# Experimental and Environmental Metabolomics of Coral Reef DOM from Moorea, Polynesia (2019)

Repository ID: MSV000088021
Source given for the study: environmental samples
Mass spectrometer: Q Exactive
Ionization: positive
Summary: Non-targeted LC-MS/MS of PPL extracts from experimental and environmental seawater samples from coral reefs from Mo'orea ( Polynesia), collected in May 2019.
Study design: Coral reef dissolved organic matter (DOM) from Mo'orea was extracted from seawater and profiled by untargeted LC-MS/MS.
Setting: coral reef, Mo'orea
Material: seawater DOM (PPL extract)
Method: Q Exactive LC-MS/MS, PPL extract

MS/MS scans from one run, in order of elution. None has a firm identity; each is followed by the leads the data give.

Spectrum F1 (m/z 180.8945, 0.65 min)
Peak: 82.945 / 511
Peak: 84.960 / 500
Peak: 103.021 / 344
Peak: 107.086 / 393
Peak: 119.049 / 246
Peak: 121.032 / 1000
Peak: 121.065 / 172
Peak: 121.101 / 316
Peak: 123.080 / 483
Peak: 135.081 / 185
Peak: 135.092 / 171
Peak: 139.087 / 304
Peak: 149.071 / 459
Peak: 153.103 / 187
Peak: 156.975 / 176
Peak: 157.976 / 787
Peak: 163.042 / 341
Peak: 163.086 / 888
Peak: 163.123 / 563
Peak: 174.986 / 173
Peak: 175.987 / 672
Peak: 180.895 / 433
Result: Formula: undetermined. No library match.

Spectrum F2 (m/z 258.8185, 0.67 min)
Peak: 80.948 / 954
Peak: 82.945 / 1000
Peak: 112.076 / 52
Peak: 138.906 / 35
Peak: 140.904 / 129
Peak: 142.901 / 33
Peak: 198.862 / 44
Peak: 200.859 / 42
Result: Likely inorganic or metal-containing ion.

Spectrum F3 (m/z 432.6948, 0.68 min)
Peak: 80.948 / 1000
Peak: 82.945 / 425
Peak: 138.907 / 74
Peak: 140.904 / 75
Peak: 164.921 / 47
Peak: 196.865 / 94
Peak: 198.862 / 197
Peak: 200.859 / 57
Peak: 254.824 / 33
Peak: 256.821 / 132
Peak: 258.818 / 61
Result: Likely inorganic or metal-containing ion.

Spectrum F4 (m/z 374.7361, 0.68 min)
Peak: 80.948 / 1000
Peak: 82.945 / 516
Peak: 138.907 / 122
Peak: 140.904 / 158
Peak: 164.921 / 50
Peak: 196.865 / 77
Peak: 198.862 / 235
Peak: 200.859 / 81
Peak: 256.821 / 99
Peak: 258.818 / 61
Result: Likely inorganic or metal-containing ion.

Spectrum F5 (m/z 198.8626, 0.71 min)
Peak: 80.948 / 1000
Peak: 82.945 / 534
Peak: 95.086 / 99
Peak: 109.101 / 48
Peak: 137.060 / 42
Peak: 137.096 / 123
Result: Likely inorganic or metal-containing ion.

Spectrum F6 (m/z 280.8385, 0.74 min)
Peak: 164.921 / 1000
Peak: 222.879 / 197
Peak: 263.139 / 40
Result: Likely inorganic or metal-containing ion.

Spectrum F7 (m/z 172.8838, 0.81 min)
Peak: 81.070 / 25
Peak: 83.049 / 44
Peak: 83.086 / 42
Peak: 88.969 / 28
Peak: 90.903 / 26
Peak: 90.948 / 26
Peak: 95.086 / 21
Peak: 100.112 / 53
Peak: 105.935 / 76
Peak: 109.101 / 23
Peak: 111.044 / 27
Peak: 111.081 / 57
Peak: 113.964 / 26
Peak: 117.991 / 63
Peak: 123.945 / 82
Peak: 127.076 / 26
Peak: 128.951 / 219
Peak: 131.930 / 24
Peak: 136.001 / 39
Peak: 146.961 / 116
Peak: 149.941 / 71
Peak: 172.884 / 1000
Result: Formula: undetermined. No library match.

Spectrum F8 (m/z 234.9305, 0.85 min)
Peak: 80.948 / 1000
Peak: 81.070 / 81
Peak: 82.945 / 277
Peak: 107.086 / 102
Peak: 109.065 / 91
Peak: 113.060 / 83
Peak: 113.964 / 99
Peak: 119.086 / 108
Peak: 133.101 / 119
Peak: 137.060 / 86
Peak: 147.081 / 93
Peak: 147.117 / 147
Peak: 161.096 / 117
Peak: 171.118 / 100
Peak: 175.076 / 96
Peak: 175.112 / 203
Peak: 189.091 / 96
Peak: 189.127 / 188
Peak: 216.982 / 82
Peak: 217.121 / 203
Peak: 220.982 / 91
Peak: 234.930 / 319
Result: Formula: undetermined. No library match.

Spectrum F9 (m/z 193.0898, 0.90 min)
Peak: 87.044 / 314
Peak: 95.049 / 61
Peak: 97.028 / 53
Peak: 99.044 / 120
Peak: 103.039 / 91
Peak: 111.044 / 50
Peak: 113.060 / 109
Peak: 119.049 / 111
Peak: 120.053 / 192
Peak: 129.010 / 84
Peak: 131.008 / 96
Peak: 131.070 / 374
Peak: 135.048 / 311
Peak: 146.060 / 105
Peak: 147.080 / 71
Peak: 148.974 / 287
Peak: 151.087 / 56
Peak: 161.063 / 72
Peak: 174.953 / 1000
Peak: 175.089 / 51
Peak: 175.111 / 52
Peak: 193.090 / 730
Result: Best ion formula, uncertain: C8H17O3S+. This scan alone may not settle the call.

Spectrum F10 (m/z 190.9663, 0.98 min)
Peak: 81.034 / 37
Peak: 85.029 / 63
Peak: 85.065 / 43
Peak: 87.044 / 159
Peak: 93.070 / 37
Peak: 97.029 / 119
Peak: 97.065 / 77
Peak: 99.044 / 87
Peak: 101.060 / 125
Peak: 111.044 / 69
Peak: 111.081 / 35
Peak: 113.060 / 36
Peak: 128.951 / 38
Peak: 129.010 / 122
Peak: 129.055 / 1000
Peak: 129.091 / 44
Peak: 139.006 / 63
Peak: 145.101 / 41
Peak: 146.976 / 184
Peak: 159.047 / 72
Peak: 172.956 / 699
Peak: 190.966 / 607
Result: Ion C7H5Cl2O2+, likely [M+H]+ of C7H4Cl2O2; structure open.

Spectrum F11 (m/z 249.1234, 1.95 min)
Peak: 81.070 / 18 (C6H9+)
Peak: 95.049 / 26 (C6H7O+)
Peak: 97.065 / 23 (C6H9O+)
Peak: 109.065 / 35 (C7H9O+)
Peak: 111.044 / 17 (C6H7O2+)
Peak: 133.101 / 16 (C10H13+)
Peak: 137.060 / 17 (C8H9O2+)
Peak: 145.101 / 17 (C11H13+)
Peak: 161.096 / 18 (C11H13O+)
Peak: 199.079 / 20
Peak: 203.121 / 31
Peak: 204.102 / 24 (C12H14NO2+)
Peak: 205.134 / 21 (C12H17N2O+)
Peak: 217.089 / 40
Peak: 221.092 / 17 (C11H13N2O3+)
Peak: 231.039 / 20
Peak: 231.079 / 53
Peak: 231.114 / 126
Peak: 231.152 / 35
Peak: 232.098 / 19 (C13H14NO3+)
Peak: 232.134 / 20
Peak: 249.124 / 1000 (C13H17N2O3+ (precursor))
Result: Best ion formula, uncertain: C13H17N2O3+.

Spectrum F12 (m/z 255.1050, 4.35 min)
Peak: 75.027 / 34
Peak: 91.054 / 51 (C7H7+)
Peak: 93.070 / 204 (C7H9+)
Peak: 95.049 / 62 (C6H7O+)
Peak: 99.044 / 53 (C5H7O2+)
Peak: 121.065 / 1000 (C8H9O+)
Peak: 255.105 / 541 (C13H19O3S+ (precursor))
Result: Ion C13H19O3S+, likely [M]+ of C13H19O3S; structure open.
Chance of each structure for C13H19O3S [M]+: C[S+](C)CCC(=O)OCCc1ccc(O)cc1 (in silico) 16%; other 84%

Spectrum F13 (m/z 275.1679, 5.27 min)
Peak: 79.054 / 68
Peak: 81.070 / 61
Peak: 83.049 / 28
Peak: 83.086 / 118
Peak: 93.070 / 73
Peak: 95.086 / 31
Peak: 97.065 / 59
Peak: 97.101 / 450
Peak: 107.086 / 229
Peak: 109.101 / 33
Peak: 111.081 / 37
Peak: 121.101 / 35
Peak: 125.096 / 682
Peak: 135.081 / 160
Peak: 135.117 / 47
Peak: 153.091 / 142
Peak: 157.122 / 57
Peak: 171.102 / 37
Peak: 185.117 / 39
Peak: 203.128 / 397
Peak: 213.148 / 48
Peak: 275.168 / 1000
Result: Best ion formula, uncertain: C13H24NO5+. What was isolated is the M+1 isotope of that ion.

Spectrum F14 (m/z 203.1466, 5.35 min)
Peak: 81.070 / 99 (C6H9+)
Peak: 85.101 / 643 (C6H13+)
Peak: 95.086 / 106 (C7H11+)
Peak: 113.096 / 510 (C7H13O+)
Peak: 141.127 / 1000 (C9H17O+)
Peak: 203.146 / 574 (C11H23OS+ (precursor))
Result: Ion C11H23OS+, likely [M]+ of C11H23OS; structure open.
Chance of each structure for C11H23OS [M]+: CCCCCCC(=O)CC[S+](C)C (in silico) 20%; other 80%

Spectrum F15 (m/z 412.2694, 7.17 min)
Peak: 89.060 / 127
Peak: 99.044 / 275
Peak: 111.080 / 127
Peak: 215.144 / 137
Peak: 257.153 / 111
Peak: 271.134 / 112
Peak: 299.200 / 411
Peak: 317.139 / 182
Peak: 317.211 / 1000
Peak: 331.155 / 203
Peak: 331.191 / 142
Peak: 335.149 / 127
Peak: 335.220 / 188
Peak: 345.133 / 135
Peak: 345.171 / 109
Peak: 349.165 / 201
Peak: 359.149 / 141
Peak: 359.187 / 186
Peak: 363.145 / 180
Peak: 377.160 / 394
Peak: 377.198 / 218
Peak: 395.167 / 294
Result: Ion formula C22H38NO6+; adduct and structure open. This scan alone may not settle the call.

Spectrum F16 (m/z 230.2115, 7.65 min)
Peak: 81.070 / 331 (C6H9+)
Peak: 83.086 / 365 (C6H11+)
Peak: 93.070 / 188 (C7H9+)
Peak: 95.086 / 419 (C7H11+)
Peak: 97.065 / 238 (C6H9O+)
Peak: 97.101 / 399 (C7H13+)
Peak: 107.086 / 292 (C8H11+)
Peak: 109.101 / 184 (C8H13+)
Peak: 111.081 / 200 (C7H11O+)
Peak: 111.117 / 165 (C8H15+)
Peak: 121.101 / 472 (C9H13+)
Peak: 125.096 / 187 (C8H13O+)
Peak: 135.117 / 661 (C10H15+)
Peak: 139.112 / 158
Peak: 152.144 / 161 (C10H18N+)
Peak: 153.128 / 276 (C10H17O+)
Peak: 174.113 / 139
Peak: 177.164 / 836 (C13H21+)
Peak: 195.138 / 214
Peak: 195.175 / 470 (C13H23O+)
Peak: 198.149 / 1000
Peak: 212.201 / 266 (C13H26NO+)
Result: Ion formula C13H28NO2+; adduct and structure open.

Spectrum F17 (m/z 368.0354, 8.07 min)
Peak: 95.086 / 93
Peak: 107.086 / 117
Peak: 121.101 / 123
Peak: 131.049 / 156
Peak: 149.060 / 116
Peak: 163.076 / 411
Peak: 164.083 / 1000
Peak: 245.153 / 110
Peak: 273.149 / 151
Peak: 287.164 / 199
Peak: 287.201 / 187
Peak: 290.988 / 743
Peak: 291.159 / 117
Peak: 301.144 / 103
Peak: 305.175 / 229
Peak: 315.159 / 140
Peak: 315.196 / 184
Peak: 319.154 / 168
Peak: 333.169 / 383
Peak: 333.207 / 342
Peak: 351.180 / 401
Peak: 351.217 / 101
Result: By mass alone: 121.101 C9H13+, 107.086 C8H11+, 95.086 C7H11+. Formula: undetermined. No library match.

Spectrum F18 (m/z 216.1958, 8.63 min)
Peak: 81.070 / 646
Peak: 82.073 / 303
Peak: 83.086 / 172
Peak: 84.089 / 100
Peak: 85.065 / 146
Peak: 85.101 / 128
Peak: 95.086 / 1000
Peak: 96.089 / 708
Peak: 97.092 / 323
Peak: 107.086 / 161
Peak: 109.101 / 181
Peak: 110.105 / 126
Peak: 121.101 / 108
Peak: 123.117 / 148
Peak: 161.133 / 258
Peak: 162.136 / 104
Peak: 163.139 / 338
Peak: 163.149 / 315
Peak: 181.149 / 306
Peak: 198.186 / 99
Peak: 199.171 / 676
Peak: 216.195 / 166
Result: Ion formula C12H26NO2+; adduct and structure open.

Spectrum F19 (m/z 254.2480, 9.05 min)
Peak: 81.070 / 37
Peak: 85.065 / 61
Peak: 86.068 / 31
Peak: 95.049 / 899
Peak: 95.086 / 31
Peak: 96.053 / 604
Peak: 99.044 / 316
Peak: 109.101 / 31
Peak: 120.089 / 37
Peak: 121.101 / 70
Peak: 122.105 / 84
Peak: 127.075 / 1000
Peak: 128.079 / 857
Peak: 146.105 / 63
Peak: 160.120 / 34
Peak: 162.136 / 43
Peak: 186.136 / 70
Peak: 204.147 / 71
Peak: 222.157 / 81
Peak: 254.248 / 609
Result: Ion formula C16H32NO+; adduct and structure open. This ion alone may not settle the call. Much of the strong signal is not assigned to this ion.

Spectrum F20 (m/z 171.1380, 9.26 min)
Peak: 79.054 / 79 (C6H7+)
Peak: 81.070 / 58 (C6H9+)
Peak: 83.049 / 154 (C5H7O+)
Peak: 83.086 / 73 (C6H11+)
Peak: 89.071 / 66
Peak: 93.070 / 132 (C7H9+)
Peak: 95.086 / 78 (C7H11+)
Peak: 97.065 / 122 (C6H9O+)
Peak: 99.081 / 435 (C6H11O+)
Peak: 100.112 / 653
Peak: 101.060 / 30 (C5H9O2+)
Peak: 107.086 / 35 (C8H11+)
Peak: 111.081 / 50 (C7H11O+)
Peak: 111.117 / 64 (C8H15+)
Peak: 121.101 / 50 (C9H13+)
Peak: 139.112 / 419 (C9H15O+)
Peak: 142.146 / 64
Peak: 143.086 / 42
Peak: 153.091 / 28
Peak: 154.123 / 24
Peak: 156.094 / 35
Peak: 171.138 / 1000 (C10H19O2+ (precursor))
Result: Ion C10H19O2+, likely [M+H]+ of C10H18O2; structure open.

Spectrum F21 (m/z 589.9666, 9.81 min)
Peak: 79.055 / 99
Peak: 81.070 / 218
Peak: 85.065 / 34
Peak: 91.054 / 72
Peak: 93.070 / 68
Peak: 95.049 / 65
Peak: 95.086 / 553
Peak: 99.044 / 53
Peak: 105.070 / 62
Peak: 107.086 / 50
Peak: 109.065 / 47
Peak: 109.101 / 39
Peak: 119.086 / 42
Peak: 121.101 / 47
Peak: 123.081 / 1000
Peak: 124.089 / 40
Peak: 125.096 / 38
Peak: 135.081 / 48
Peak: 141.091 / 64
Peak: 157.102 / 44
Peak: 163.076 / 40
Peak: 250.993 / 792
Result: By mass alone: 141.091 C8H13O2+, 123.081 C8H11O+, 105.070 C8H9+, 99.044 C5H7O2+, 95.086 C7H11+, 95.049 C6H7O+, 93.070 C7H9+, 91.054 C7H7+, 81.070 C6H9+, 79.055 C6H7+. Formula: undetermined. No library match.

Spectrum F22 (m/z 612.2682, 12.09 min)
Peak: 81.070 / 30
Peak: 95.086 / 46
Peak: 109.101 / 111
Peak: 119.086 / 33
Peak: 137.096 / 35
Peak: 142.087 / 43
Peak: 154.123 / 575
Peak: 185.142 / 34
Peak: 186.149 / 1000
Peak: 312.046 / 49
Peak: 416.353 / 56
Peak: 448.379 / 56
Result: By mass alone: 154.123 C9H16NO+, 109.101 C8H13+. Formula: undetermined. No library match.
